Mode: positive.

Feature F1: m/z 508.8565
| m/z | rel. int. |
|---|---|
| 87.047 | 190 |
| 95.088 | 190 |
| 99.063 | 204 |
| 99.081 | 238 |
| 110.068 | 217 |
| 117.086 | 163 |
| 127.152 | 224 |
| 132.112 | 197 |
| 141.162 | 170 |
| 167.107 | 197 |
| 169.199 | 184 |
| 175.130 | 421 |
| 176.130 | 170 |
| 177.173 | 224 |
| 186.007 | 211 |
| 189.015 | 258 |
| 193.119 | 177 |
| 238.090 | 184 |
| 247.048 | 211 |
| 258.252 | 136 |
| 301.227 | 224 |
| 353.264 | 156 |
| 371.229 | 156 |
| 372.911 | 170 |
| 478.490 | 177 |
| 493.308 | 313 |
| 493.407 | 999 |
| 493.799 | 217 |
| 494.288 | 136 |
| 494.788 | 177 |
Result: Fragments with one fitting formula: 141.162 C10H21+, 132.112 C5H14N3O+. RT 7.4 min.

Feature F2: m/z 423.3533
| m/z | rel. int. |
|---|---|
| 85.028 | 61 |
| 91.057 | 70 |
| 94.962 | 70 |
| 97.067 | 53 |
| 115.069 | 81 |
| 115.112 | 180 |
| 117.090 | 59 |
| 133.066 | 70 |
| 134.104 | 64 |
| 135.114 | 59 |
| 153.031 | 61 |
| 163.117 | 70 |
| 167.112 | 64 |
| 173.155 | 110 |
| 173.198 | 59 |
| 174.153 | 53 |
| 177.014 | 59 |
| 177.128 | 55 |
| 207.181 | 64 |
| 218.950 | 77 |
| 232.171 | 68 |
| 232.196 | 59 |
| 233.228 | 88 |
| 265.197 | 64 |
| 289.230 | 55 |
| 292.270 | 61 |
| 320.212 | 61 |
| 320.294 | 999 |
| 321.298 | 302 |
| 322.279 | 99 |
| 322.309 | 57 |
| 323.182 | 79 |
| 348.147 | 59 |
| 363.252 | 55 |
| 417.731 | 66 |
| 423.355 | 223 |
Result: Tentative composition C25H47N2O3+. A better scan would help confirm this. Confidence 0.73. RT 5.7 min.
Peaks: m/z 85.028 C4H5O2+; m/z 115.112 C7H15O+; m/z 117.090 C6H13O2+; m/z 133.066 C9H9O+; m/z 135.114 C5H15N2O2+; m/z 173.155 C10H21O2+; m/z 177.128 C12H17O+; m/z 232.171 C15H22NO+; m/z 233.228 C17H29+; m/z 320.294 C21H38NO+; m/z 322.309 C21H40NO+; m/z 423.355 C25H47N2O3+ (precursor)
Possible structures (probability): CCCCCCC(O)CC=CCCCCCCCC(=O)NCCC[N+](C)(C)CC(=O)[O-] as [M+H-H2O]+, p=0.24; CCCCCC=CCC=CCCCCCCCC(=O)NCCC[N+](C)(C)CC(=O)[O-] as [M+H]+, p=0.03; not listed, p=0.73

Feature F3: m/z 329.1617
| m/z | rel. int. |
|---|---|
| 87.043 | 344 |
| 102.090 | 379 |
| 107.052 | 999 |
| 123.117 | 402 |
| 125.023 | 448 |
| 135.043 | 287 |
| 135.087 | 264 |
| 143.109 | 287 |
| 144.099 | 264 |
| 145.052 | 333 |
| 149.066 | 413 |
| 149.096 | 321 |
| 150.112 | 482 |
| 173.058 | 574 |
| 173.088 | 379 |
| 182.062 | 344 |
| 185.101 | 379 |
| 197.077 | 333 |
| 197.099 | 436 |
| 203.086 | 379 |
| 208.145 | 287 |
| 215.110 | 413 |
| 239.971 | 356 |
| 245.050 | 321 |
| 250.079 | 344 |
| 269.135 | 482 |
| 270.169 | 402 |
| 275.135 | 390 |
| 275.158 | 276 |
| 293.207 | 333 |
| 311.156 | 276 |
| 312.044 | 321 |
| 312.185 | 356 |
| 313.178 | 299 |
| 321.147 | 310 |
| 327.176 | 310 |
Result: Tentative composition C16H25O7+. A better scan would help confirm this. Some main peaks are unassigned, so the spectrum may be mixed. RT 2.6 min.

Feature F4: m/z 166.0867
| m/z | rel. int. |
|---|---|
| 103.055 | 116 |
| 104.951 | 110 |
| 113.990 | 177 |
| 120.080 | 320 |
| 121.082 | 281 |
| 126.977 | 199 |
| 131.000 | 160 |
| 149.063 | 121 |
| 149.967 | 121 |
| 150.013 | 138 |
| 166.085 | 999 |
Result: Tentatively Phenylalanine, NC(Cc1ccccc1)C(=O)O (C9H11NO2, [M+H]+). RT 0.8 min.

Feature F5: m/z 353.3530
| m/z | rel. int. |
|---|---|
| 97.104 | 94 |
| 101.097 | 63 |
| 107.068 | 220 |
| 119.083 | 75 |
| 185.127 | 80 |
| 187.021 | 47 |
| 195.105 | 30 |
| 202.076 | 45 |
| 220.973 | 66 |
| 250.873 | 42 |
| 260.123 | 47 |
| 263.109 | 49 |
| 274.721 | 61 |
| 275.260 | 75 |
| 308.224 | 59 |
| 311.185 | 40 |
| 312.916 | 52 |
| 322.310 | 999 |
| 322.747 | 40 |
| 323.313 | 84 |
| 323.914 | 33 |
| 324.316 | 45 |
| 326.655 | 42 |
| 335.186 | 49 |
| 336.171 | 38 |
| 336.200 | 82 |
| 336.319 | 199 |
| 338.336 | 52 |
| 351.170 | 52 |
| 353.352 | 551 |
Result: Likely the lipid FA 18:1 amide of putrescine (C22H44N2O, [M+H]+). Confidence 0.75. RT 6.0 min.
Peaks: m/z 101.097 C6H13O+; m/z 322.310 C21H40NO+; m/z 353.352 C22H45N2O+ (precursor)

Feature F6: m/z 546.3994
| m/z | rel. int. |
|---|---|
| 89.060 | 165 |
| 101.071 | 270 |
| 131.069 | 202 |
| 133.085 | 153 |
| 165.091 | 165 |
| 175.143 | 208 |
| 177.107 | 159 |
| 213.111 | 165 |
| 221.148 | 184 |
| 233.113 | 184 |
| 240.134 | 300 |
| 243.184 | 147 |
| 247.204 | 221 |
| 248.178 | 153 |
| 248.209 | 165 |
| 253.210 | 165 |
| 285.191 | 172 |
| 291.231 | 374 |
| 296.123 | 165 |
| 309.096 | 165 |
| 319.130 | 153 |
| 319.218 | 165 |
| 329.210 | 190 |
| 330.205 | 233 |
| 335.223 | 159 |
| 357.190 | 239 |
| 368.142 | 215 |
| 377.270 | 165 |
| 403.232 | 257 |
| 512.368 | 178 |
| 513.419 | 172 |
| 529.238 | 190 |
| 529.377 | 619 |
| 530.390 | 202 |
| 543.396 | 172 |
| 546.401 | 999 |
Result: Tentative composition C29H56NO8+. Confidence 0.58. RT 6.5 min.
Peaks: m/z 131.069 C6H11O3+; m/z 165.091 C10H13O2+; m/z 213.111 C11H17O4+; m/z 247.204 C17H27O+; m/z 291.231 C19H31O2+; m/z 403.232 C20H35O8+; m/z 529.377 C29H53O8+; m/z 546.401 C29H56NO8+ (precursor)

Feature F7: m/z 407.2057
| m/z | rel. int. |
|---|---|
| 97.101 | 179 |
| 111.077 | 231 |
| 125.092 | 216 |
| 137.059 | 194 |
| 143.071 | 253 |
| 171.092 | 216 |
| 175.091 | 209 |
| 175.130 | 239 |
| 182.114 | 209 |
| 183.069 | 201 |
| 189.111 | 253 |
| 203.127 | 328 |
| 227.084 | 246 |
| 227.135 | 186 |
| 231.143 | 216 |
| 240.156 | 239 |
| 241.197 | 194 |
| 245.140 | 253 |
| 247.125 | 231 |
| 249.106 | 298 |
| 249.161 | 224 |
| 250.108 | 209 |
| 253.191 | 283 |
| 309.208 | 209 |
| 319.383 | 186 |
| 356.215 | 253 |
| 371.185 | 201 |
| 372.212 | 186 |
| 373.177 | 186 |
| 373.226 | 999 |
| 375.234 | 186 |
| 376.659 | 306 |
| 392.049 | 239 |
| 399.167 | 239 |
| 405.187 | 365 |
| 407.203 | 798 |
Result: Mass differences fit 2 H2O to 371.185. Fragments with one fitting formula: 97.101 C7H13+. RT 3.9 min.

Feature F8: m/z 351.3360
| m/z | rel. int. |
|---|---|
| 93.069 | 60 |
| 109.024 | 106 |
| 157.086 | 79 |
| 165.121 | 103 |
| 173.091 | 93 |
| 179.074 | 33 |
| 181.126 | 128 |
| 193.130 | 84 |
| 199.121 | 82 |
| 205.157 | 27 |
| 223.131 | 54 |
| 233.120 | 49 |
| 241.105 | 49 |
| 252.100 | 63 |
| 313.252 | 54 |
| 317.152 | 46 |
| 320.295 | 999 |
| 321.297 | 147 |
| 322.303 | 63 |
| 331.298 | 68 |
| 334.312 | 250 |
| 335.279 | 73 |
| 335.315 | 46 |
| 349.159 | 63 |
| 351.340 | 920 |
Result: Tentative composition C22H43N2O+. Confidence 0.73. RT 5.6 min.
Peaks: m/z 93.069 C7H9+; m/z 320.295 C21H38NO+; m/z 334.312 C22H40NO+; m/z 351.340 C22H43N2O+ (precursor)

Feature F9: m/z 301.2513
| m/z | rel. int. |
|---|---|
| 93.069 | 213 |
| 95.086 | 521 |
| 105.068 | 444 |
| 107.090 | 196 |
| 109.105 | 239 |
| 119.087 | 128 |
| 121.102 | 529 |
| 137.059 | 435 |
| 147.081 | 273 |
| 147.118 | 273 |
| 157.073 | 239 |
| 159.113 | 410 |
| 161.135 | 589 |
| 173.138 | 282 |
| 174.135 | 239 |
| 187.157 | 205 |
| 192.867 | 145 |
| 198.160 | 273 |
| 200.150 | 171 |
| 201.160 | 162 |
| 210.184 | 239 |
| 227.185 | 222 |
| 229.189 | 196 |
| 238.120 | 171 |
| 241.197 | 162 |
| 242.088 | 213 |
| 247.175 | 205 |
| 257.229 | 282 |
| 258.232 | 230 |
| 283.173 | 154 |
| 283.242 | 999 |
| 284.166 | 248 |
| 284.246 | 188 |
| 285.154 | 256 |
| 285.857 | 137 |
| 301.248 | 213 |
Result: Composition C21H33O+; not identified further. Some main peaks are unassigned, so the spectrum may be mixed. RT 4.3 min.

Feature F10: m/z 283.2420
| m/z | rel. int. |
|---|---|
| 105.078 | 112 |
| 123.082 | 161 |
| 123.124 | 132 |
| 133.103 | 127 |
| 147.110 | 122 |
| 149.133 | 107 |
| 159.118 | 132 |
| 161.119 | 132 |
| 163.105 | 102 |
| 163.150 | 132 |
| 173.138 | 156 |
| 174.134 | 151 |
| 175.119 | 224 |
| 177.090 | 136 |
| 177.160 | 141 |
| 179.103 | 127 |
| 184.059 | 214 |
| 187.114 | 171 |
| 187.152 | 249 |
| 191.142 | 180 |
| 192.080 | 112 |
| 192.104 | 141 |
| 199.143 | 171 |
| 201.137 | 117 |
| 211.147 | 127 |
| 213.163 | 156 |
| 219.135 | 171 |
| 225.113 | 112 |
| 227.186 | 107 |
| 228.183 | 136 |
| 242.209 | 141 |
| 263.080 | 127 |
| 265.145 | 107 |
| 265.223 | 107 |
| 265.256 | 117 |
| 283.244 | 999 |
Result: Tentative composition C21H31+. This ion alone may not settle the call. Some main peaks are unassigned, so the spectrum may be mixed. RT 4.3 min.

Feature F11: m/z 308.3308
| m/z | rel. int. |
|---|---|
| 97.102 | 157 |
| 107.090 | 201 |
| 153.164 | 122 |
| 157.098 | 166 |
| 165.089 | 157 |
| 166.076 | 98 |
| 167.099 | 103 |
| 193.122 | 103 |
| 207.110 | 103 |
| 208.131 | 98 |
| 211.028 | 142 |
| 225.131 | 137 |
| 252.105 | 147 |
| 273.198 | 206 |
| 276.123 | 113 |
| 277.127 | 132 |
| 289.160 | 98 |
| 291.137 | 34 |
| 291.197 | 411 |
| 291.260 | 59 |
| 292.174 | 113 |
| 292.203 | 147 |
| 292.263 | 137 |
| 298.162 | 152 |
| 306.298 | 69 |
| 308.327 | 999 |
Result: Fragments with one fitting formula: 153.164 C11H21+, 97.102 C7H13+. RT 5.8 min.

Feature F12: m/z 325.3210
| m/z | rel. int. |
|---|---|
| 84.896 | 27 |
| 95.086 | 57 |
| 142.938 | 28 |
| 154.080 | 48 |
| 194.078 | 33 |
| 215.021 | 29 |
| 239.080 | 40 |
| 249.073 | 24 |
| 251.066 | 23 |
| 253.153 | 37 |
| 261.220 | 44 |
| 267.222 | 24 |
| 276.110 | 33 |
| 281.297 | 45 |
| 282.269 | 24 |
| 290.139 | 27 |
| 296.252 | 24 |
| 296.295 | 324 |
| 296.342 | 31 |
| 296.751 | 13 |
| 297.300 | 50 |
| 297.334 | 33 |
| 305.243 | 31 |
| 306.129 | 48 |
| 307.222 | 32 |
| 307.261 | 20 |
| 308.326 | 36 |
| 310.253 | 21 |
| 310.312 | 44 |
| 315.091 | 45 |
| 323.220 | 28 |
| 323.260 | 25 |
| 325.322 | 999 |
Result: Candidate ion formulas, none certain: C20H41N2O+ (34% of fragment height). RT 5.8 min.

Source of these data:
Organism: Homo sapiens
MS platform: maXis
Clinical group: healthy
Material: skin swab, armpit
Time: Week 9
Method: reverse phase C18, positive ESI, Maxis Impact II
Data set: Lululemon clothes study
Tags: clothes, beauty
MassIVE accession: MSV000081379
